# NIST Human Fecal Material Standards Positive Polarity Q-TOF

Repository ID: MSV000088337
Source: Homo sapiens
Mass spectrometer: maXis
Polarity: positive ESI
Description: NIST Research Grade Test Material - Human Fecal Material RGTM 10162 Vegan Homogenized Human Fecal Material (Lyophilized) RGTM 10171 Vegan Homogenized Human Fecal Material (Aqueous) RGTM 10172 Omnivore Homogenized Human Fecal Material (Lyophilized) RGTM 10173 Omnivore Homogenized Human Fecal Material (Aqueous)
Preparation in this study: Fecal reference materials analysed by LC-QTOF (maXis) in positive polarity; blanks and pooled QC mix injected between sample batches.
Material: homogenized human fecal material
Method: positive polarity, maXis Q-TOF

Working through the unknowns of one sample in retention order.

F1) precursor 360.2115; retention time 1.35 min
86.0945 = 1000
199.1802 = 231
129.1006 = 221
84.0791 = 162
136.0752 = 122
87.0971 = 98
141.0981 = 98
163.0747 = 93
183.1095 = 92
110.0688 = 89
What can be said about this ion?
Likely formula C16H29N3O6 ([M+H]+, ion C16H30N3O6+). A better scan would help confirm this.
Chance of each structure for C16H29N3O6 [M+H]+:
- Leu-Glu-Val, CC(C)CC(N)C(=O)NC(CCC(=O)O)C(=O)NC(C(=O)O)C(C)C 10%
- Ile-Glu-Val, CCC(C)C(N)C(=O)NC(CCC(=O)O)C(=O)NC(C(=O)O)C(C)C 5%
- Leu-Leu-Asp, CC(C)CC(N)C(=O)NC(CC(C)C)C(=O)NC(CC(=O)O)C(=O)O 3%
- not listed 82%
Peak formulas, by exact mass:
- 183.1095: C9H15N2O2+ loss of C7H15NO4
- 163.0747: C10H11O2+ loss of C6H19N3O4
- 136.0752: C8H10NO+
- 129.1006: C6H13N2O+
- 110.0688: C5H8N3+
- 86.0945: C5H12N+
- 84.0791: C5H10N+

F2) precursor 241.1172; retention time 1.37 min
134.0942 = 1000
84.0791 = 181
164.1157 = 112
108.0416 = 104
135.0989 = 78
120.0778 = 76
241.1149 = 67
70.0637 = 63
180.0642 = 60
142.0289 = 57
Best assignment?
Tentative composition C11H17N2O4+.
Peak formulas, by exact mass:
- 241.1149: precursor
- 180.0642: C9H10NO3+ loss of C2H7NO
- 134.0942: C9H12N+ loss of C2H5NO4
- 84.0791: C5H10N+ loss of C6H7NO4
- 70.0637: C4H8N+ loss of C7H9NO4

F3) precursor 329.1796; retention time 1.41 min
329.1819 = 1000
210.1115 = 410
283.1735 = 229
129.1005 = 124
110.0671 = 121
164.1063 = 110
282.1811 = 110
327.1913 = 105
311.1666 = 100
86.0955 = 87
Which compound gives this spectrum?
Precursor loses H2O to 311.1666, CH2O2 to 283.1735. Small ions: 164.1063 C10H14NO+, 86.0955 C5H12N+. Often a marker: 86.0955 (leucine or isoleucine immonium); isomers are possible.

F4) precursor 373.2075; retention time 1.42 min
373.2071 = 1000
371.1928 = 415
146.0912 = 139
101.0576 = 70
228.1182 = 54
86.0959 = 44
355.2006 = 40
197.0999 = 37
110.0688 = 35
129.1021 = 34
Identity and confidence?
Composition C16H29N4O6+; not identified further. A better scan would help confirm this.

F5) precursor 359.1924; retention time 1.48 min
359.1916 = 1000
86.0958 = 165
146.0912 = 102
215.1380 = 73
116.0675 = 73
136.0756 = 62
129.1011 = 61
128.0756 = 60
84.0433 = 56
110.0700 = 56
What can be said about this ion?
Small ions: 86.0958 C5H12N+, 84.0433 C4H6NO+. Often a marker: 86.0958 (leucine or isoleucine immonium), 84.0433 (glutamate or glutamine fragment); isomers are possible.

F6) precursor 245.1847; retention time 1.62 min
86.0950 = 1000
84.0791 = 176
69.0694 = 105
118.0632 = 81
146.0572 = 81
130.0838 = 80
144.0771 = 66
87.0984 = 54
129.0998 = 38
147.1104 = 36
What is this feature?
[M+H]+ of C12H24N2O3; a weak lead is Leucylleucine, CC(C)CC(N)C(=O)NC(CC(C)C)C(=O)O or something close to it. Likely class: Carboxylic acids and derivatives.
Chance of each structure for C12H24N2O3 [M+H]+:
- Leucylleucine, CC(C)CC(N)C(=O)NC(CC(C)C)C(=O)O 10%
- Isoleucylisoleucine, CCC(C)C(N)C(=O)NC(C(=O)O)C(C)CC 6%
- H-Leu-Ile-OH, CCC(C)C(NC(=O)C(N)CC(C)C)C(=O)O 6%
- H-Ile-Leu-OH, CCC(C)C(N)C(=O)NC(CC(C)C)C(=O)O 3%
- not listed 75%
Peak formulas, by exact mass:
- 130.0838: C6H12NO2+ loss of C6H13NO
- 118.0632: C8H8N+ loss of C4H17NO3
- 86.0950: C5H12N+ loss of C7H13NO3
- 84.0791: C5H10N+ loss of C7H15NO3
- 69.0694: C5H9+ loss of C7H16N2O3

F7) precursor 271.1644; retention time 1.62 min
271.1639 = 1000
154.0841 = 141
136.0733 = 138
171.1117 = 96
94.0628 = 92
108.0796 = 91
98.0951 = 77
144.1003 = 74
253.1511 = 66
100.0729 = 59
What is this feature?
Tentative formulas, best first: C13H23N2O4+ (score 0.89, explains 83%). If right, neutral C13H22N2O4, [M+H]+. Under C13H23N2O4+: fragments: 253.1511 C13H21N2O3+, 171.1117 C8H15N2O2+, 154.0841 C8H12NO2+, 144.1003 C7H14NO2+, 136.0733 C8H10NO+, 108.0796 C7H10N+, 98.0951 C6H12N+, 94.0628 C6H8N+. Precursor loses H2O to 253.1511.

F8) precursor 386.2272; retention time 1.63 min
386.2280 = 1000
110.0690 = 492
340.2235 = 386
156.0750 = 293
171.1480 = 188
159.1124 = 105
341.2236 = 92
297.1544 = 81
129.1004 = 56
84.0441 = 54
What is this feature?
Tentative composition C18H32N3O6+. A better scan would help confirm this.
Peak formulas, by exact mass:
- 386.2280: precursor
- 171.1480: C9H19N2O+
- 159.1124: C7H15N2O2+
- 156.0750: C6H10N3O2+
- 129.1004: C6H13N2O+
- 110.0690: C5H8N3+
- 84.0441: C4H6NO+
